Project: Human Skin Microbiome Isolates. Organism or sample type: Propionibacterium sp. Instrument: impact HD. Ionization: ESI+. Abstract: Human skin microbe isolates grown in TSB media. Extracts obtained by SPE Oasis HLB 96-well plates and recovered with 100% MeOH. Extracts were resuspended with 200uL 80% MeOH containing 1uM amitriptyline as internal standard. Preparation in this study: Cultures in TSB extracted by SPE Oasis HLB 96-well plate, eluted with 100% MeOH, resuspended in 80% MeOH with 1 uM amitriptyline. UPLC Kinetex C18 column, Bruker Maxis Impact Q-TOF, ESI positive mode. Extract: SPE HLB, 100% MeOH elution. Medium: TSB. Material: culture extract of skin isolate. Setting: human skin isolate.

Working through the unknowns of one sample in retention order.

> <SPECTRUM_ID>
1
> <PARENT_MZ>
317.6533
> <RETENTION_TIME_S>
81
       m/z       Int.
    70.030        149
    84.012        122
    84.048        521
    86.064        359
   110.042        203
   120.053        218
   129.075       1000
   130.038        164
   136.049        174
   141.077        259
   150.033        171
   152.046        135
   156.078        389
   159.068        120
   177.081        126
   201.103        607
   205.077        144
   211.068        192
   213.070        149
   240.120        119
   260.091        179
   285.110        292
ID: Unassigned.

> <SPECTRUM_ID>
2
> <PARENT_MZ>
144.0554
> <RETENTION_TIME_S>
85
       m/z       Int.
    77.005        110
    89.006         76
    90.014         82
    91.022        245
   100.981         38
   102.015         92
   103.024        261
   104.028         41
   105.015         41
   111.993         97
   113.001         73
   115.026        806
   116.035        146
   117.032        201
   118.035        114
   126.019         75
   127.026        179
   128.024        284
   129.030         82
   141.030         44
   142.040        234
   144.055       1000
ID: By mass alone: 116.035 C4H6NO3+.

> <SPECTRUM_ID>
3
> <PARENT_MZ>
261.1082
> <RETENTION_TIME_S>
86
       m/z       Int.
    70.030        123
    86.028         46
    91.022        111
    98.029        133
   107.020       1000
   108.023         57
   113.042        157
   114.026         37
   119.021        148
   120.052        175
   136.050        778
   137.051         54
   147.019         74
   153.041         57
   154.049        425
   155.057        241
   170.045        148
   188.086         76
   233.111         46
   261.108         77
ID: Mass differences fit C3H9NO2 to 170.045. By mass alone: 170.045 C7H8NO4+, 154.049 C7H8NO3+.

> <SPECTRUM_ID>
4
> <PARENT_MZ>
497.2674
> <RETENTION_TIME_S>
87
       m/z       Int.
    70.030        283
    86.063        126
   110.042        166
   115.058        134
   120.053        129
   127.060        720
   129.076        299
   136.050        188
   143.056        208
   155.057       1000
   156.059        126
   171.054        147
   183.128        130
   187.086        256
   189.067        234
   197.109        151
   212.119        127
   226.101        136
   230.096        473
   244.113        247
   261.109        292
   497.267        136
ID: By mass alone: 136.050 C6H6N3O+.

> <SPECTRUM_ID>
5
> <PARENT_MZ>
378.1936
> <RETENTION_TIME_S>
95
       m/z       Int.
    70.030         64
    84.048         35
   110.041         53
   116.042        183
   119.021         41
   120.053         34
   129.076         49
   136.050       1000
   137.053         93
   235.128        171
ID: Likely magnesium adduct ion: MgC11H31N4O7Na+. Confidence 0.76.

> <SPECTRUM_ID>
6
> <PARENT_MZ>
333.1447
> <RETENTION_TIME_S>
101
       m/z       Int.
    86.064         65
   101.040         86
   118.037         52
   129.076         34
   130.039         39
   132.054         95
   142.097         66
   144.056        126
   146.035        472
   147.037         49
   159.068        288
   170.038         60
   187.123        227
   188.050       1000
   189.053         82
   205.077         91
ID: By mass alone: 144.056 C8H6N3+, 142.097 C6H12N3O+.

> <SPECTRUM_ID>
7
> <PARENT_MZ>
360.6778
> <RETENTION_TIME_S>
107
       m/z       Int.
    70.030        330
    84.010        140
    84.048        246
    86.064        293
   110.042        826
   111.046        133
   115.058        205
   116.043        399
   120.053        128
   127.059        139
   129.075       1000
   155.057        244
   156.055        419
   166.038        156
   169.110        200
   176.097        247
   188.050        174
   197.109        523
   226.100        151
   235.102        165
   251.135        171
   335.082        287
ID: By mass alone: 156.055 C9H6N3+.

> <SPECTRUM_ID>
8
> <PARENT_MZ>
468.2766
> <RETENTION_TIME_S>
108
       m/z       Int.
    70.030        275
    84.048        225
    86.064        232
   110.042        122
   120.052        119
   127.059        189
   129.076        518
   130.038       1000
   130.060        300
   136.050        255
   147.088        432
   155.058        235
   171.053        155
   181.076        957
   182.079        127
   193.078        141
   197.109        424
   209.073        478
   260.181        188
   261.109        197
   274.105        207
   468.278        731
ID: Not annotated.

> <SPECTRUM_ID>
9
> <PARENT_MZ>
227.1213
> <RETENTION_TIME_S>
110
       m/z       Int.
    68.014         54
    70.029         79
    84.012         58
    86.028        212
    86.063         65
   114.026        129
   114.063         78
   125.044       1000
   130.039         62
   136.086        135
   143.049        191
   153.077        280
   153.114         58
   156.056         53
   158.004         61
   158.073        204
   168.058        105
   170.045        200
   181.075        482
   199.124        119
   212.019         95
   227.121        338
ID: By mass alone: 153.114 C7H13N4+.

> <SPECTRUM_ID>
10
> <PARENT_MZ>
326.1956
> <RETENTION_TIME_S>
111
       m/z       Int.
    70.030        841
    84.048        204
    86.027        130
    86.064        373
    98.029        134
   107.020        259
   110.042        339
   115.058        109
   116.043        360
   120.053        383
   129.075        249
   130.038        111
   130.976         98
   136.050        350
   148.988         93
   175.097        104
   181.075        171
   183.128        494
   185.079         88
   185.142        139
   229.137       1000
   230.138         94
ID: Unknown.

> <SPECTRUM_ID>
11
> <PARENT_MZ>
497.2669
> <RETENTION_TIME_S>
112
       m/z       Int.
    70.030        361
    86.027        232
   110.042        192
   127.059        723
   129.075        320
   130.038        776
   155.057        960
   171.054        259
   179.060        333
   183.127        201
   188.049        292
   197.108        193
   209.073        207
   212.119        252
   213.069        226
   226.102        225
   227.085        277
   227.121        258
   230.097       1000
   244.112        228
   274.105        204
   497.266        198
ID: No confident match or formula.

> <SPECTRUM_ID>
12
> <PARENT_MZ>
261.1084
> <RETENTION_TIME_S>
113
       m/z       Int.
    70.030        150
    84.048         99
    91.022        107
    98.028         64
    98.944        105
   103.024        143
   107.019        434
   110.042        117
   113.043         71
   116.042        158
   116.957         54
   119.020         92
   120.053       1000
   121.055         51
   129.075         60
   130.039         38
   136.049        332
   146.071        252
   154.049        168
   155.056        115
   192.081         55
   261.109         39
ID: By mass alone: 154.049 C7H8NO3+, 146.071 C8H8N3+.

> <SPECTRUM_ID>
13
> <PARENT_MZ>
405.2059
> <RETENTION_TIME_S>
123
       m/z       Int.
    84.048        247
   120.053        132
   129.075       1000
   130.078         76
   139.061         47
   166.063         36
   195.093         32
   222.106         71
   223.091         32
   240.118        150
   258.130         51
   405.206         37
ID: Likely magnesium adduct ion: MgC14H34N2O8Na+. Confidence 0.58.

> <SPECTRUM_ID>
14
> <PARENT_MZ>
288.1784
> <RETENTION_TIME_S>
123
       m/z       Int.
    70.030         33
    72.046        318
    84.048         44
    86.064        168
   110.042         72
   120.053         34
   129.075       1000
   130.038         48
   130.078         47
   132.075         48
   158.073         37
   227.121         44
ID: Likely magnesium adduct ion: MgC13H28O5+. Confidence 0.64.

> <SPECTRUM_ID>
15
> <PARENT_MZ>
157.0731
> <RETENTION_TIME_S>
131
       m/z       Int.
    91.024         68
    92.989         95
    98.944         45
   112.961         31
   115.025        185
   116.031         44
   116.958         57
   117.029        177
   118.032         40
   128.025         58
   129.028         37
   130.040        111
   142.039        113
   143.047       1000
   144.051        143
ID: Mass differences fit C3H6 to 115.025.
